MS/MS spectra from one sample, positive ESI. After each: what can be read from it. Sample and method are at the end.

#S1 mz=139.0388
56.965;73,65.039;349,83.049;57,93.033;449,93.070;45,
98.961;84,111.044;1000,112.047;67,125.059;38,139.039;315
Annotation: Tentatively 3,4-Dihydroxybenzaldehyde, O=Cc1ccc(O)c(O)c1 (C7H6O3, [M+H]+). Eluted at 7.5 min.
Ranked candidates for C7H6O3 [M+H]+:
3,4-Dihydroxybenzaldehyde, O=Cc1ccc(O)c(O)c1, p=0.60
2,3-Dihydroxybenzaldehyde, O=Cc1cccc(O)c1O, p=0.06
2,5-Dihydroxybenzaldehyde, O=Cc1cc(O)ccc1O, p=0.04
something else, p=0.30
Assigned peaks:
65.039 = C5H5+ (C2H2O3 lost)
83.049 = C5H7O+ (C2O2 lost)
93.033 = C6H5O+ (CH2O2 lost)
111.044 = C6H7O2+ (CO lost)
139.039 = C7H7O3+ (precursor)

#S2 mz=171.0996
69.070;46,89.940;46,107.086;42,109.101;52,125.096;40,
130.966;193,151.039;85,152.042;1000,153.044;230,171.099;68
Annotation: Best ion formula, uncertain: C7H16NaO3+. This ion alone may not settle the call. Some main peaks are unassigned, so the spectrum may be mixed. Eluted at 7.4 min.

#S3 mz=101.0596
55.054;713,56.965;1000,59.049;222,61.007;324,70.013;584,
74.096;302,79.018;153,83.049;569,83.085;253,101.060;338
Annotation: Likely formula C5H8O2 ([M+H]+, ion C5H9O2+). Eluted at 7.5 min.

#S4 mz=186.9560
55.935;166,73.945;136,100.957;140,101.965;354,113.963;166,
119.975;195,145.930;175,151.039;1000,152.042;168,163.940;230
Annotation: Likely iron adduct ion: FeC4H5NO4+. Eluted at 7.4 min.

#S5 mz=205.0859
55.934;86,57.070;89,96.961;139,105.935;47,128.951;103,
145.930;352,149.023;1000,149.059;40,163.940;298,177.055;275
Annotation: Tentatively Monobutyl phthalate, CCCCOC(=O)c1ccccc1C(=O)O (C12H14O4, [M+H-H2O]+). Likely class: Benzene and substituted derivatives. Eluted at 7.4 min.
Ranked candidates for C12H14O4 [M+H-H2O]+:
Monobutyl phthalate, CCCCOC(=O)c1ccccc1C(=O)O, p=0.58
something else, p=0.42
Assigned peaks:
57.070 = C4H9+ (C8H4O3 lost)
149.023 = C8H5O3+ (C4H8 lost)
177.055 = C10H9O3+ (C2H4 lost)

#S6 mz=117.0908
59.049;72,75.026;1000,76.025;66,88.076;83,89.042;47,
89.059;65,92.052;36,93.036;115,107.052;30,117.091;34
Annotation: Best ion formula, uncertain: C6H13O2+. A better scan would help confirm this. Some main peaks are unassigned, so the spectrum may be mixed. Eluted at 7.4 min.

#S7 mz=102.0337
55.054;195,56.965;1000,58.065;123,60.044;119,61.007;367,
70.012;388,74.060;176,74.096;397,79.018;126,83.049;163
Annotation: No confident formula. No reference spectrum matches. Eluted at 7.4 min.

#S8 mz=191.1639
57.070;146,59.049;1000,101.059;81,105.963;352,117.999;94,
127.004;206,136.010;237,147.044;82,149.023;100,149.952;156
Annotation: Likely formula C10H22O3 ([M+H]+, ion C10H23O3+). Likely class: Organooxygen compounds. Eluted at 7.5 min.
Ranked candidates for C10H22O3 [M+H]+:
1-(1-butoxypropan-2-yloxy)propan-2-ol, CCCCOCC(C)OCC(C)O, p=0.20
2-(2-butoxypropoxy)propan-1-ol, CCCCOC(C)COC(C)CO, p=0.04
something else, p=0.76
Assigned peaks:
57.070 = C4H9+ (C6H14O3 lost)
59.049 = C3H7O+ (C7H16O2 lost)
101.059 = C5H9O2+ (C5H14O lost)

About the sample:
Organisms in the study include: Bacteria, Fungi
MS platform: Q Exactive Plus
Method: reverse phase LC-MS/MS, Q Exactive Plus
Extract: 50% methanol soak
Material: wood shavings extract
Title: Chemical composition of material extractives influences microbial growth and dynamics on wetted wood materials
